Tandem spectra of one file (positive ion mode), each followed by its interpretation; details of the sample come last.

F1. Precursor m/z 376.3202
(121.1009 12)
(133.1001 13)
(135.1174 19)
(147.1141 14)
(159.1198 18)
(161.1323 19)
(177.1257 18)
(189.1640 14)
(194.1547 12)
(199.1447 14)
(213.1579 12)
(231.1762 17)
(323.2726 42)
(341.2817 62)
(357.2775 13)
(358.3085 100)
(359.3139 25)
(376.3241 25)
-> Tentatively CC(CCC(N)=O)C1CCC2C3CCC4CC(O)CCC4(C)C3CCC12C or a related isomer (C24H41NO2, [M+H]+). Class: Steroids and steroid derivatives. Estimated probability 0.51. It comes off at 396 s.
Annotated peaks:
376.3241 C24H42NO2+ (precursor)
358.3085 C24H40NO+ (loss of H2O)
341.2817 C24H37O+ (loss of H2O + NH3)
323.2726 C24H35+ (loss of 2 H2O + NH3)
194.1547 C12H20NO+
189.1640 C14H21+
161.1323 C12H17+
135.1174 C10H15+
133.1001 C10H13+
121.1009 C9H13+
Structure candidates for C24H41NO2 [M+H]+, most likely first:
CC(CCC(N)=O)C1CCC2C3CCC4CC(O)CCC4(C)C3CCC12C, p=0.36
CC(CCC(N)=O)C1CCC2C3C(O)CC4CCCCC4(C)C3CCC12C, p=0.17
other, p=0.47

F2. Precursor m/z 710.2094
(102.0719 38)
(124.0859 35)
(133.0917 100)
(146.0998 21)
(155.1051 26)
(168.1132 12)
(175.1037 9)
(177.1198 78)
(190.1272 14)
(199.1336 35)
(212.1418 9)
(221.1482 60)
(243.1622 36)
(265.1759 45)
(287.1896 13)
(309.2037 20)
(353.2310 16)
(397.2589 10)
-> No confident match or formula. It comes off at 278 s.

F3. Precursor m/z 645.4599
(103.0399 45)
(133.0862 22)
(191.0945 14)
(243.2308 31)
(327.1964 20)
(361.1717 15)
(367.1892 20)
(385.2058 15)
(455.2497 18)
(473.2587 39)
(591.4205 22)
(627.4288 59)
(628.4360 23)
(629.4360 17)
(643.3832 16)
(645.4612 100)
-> Tentative formulas, best first: C41H61N2O4+, score 0.25. Precursor loses NH3 to 628.4360. Fragments with one fitting formula: 133.0862 C6H13O3+, 103.0399 C4H7O3+. It comes off at 456 s.

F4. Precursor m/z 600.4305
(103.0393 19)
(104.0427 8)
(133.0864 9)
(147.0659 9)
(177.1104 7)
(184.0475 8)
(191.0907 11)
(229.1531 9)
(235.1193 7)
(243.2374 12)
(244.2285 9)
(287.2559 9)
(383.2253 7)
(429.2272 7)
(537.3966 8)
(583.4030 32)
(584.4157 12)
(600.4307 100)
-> Precursor loses NH3 to 583.4030. Fragments with one fitting formula: 133.0864 C6H13O3+, 103.0393 C4H7O3+. It comes off at 457 s.

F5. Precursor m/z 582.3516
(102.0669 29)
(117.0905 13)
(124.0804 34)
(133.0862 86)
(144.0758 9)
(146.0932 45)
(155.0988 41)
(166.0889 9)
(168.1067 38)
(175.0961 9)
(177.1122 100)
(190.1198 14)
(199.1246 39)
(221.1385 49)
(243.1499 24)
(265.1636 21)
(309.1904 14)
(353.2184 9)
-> Fragments with one fitting formula: 144.0758 C5H10N3O2+, 133.0862 C6H13O3+. It comes off at 293 s.

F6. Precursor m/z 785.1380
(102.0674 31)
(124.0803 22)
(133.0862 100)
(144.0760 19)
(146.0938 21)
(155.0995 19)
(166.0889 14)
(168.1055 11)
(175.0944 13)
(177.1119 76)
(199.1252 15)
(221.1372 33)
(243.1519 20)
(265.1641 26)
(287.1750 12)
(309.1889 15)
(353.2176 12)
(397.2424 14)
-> Fragments with one fitting formula: 144.0760 C5H10N3O2+, 133.0862 C6H13O3+. It comes off at 273 s.

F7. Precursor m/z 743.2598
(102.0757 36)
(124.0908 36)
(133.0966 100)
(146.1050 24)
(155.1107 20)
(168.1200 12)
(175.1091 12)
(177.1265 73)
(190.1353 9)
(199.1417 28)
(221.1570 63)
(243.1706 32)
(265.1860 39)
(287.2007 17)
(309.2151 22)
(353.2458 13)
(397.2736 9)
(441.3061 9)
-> Fragments with one fitting formula: 133.0966 C5H13N2O2+. It comes off at 280 s.

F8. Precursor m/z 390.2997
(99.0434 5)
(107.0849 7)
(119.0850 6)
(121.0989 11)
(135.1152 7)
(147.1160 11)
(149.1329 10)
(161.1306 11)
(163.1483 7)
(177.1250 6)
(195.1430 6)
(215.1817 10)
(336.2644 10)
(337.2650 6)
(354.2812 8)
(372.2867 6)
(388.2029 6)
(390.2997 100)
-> Ion formula C24H40NO3+; adduct and structure open. It comes off at 440 s.

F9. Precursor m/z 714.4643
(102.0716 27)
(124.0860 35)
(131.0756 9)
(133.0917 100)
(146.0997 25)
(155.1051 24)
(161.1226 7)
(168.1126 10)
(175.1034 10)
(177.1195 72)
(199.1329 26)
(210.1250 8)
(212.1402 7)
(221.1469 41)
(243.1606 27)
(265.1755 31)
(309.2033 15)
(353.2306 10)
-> Fragments with one fitting formula: 168.1126 C8H14N3O+, 124.0860 C6H10N3+. It comes off at 279 s.

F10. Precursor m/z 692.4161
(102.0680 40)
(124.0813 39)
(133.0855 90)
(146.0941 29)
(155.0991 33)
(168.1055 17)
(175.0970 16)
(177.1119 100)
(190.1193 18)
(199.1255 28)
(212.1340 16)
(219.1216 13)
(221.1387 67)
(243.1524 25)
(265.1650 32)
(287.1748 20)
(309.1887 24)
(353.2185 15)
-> No confident match or formula. It comes off at 294 s.

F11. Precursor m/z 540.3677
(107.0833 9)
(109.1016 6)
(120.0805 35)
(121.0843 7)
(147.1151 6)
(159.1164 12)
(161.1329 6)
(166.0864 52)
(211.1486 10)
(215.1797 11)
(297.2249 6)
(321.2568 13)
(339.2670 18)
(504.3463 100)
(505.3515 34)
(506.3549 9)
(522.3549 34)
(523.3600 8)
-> [M+H]+ of C33H49NO5, probably Phe-DCA, CC(CCC(=O)NC(Cc1ccccc1)C(=O)O)C1CCC2C3CCC4CC(O)CCC4(C)C3CC(O)C12C. Class: Steroids and steroid derivatives. Estimated probability 0.71. It comes off at 394 s.
Annotated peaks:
522.3549 C33H48NO4+ (loss of H2O)
504.3463 C33H46NO3+ (loss of 2 H2O)
339.2670 C24H35O+
321.2568 C24H33+
215.1797 C16H23+
211.1486 C16H19+
166.0864 C9H12NO2+ (piece *NC(Cc1ccccc1)C(=O)O)
161.1329 C12H17+
159.1164 C12H15+
120.0805 C8H10N+ phenylalanine immonium
109.1016 C8H13+
Structure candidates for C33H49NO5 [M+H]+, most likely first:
Phe-DCA, CC(CCC(=O)NC(Cc1ccccc1)C(=O)O)C1CCC2C3CCC4CC(O)CCC4(C)C3CC(O)C12C, p=0.71
Phenylalanine conjugated chenodeoxycholic acid, CC(CCC(=O)NC(Cc1ccccc1)C(=O)O)C1CCC2C3C(O)CC4CC(O)CCC4(C)C3CCC12C, p=0.04
other, p=0.25

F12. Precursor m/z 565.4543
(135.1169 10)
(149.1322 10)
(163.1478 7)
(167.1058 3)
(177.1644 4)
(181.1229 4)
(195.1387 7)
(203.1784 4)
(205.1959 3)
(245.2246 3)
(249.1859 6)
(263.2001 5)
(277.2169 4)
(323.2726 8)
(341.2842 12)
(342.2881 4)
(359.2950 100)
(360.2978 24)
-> Fragments with one fitting formula: 163.1478 C12H19+, 149.1322 C11H17+, 135.1169 C10H15+. It comes off at 464 s.

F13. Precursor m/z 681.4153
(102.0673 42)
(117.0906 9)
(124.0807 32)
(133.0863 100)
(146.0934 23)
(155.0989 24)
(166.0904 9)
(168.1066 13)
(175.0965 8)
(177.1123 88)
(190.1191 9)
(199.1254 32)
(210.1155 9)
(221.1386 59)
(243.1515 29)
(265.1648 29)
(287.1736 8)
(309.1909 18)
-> Fragments with one fitting formula: 133.0863 C6H13O3+. It comes off at 277 s.

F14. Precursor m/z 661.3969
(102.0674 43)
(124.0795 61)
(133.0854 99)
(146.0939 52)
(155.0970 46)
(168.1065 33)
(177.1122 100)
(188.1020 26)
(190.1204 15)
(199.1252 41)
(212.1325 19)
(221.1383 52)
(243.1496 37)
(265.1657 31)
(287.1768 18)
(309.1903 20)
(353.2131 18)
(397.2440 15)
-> Ion formula probably C30H61O15+. This ion alone may not settle the call. Estimated probability 0.55. It comes off at 299 s.
Annotated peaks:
397.2440 C18H37O9+
353.2131 C23H29O3+
309.1903 C14H29O7+
265.1657 C12H25O6+
221.1383 C10H21O5+
177.1122 C8H17O4+
133.0854 C6H13O3+

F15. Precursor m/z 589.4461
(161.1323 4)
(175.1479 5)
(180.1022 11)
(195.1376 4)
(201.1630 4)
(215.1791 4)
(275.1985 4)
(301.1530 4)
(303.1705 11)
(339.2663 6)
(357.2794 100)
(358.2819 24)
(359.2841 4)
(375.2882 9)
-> Ion formula probably C36H61O6+. Estimated probability 0.53. It comes off at 321 s.
Annotated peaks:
375.2882 C24H39O3+
357.2794 C24H37O2+
339.2663 C24H35O+
175.1479 C13H19+

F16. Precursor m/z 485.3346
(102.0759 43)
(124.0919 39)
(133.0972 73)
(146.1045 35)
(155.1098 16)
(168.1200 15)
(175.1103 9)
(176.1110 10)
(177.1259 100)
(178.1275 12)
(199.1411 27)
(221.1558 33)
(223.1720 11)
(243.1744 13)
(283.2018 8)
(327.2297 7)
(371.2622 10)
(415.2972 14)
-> Unknown. It comes off at 280 s.

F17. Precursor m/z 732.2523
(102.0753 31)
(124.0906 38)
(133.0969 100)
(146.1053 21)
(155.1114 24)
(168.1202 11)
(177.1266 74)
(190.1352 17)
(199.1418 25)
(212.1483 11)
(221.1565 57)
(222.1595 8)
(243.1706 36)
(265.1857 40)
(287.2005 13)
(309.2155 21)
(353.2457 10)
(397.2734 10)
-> Fragments with one fitting formula: 133.0969 C5H13N2O2+. It comes off at 280 s.

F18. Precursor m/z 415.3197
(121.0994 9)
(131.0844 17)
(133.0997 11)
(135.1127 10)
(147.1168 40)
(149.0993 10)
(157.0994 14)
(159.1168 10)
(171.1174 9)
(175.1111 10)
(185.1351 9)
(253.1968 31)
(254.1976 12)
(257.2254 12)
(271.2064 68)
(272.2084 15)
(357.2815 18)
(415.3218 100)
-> Ion formula probably C27H43O3+. This ion alone may not settle the call. It comes off at 456 s.

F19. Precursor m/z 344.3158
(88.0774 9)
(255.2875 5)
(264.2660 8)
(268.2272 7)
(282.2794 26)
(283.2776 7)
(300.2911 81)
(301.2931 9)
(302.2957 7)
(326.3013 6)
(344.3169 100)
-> Tentatively the lipid Cer 20:0;O2 (C20H41NO3, [M+H]+). The call may need more than this one scan. Estimated probability 0.57. It comes off at 406 s.
Annotated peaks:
344.3169 C20H42NO3+ (precursor)
300.2911 C18H38NO2+ (loss of C2H4O)
282.2794 C18H36NO+ (loss of C2H6O2)

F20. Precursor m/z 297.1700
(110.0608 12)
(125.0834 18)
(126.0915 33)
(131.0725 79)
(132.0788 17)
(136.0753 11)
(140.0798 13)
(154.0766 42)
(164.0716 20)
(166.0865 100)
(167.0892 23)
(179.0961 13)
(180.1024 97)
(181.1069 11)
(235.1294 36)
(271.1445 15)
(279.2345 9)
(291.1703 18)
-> Ion formula probably C16H25O5+. The call may need more than this one scan. Much of the strong signal is not assigned to this ion. It comes off at 324 s.

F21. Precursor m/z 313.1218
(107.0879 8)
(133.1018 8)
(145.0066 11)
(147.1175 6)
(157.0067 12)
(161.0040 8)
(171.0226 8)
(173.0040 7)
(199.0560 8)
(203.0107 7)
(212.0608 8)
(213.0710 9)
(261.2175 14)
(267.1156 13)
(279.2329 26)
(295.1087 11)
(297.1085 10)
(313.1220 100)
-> Precursor loses CH2O2 to 267.1156. Fragments with one fitting formula: 147.1175 C11H15+, 133.1018 C10H13+. It comes off at 474 s.

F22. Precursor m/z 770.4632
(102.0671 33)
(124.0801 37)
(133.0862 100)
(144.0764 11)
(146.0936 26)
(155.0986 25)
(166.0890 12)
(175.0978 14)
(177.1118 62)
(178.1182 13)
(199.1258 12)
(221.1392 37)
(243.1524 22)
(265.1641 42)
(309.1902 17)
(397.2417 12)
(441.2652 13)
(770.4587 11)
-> Fragments with one fitting formula: 144.0764 C5H10N3O2+, 133.0862 C6H13O3+. It comes off at 273 s.

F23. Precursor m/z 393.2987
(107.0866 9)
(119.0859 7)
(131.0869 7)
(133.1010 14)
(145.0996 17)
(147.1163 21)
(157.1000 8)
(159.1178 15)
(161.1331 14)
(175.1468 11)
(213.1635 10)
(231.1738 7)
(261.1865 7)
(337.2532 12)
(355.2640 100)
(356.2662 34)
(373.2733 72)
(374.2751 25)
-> Likely formula C24H40O4 ([M+H]+, ion C24H41O4+). It comes off at 310 s.

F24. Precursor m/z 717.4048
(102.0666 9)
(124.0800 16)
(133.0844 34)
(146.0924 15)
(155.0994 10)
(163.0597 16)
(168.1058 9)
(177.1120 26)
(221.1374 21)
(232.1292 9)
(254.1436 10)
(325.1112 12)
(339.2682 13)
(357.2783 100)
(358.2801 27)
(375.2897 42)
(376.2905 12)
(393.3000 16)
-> Likely formula C36H60O14 ([M+H]+, ion C36H61O14+). Estimated probability 0.81. It comes off at 301 s.
Annotated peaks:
393.3000 C24H41O4+
375.2897 C24H39O3+
357.2783 C24H37O2+
339.2682 C24H35O+
325.1112 C12H21O10+
221.1374 C10H21O5+
177.1120 C8H17O4+
163.0597 C6H11O5+

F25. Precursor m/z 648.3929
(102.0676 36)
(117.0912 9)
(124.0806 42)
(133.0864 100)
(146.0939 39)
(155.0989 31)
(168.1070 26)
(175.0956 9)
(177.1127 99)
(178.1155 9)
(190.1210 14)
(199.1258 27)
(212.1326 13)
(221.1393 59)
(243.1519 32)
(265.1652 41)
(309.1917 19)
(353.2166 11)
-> Fragments with one fitting formula: 133.0864 C6H13O3+, 117.0912 C6H13O2+. It comes off at 291 s.

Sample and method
Organism or sample type: Homo sapiens
Acquired on: maXis
Study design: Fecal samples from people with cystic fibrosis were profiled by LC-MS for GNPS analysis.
Material: feces
Clinical group: cystic fibrosis
Data set: CF Fecal study
Accession: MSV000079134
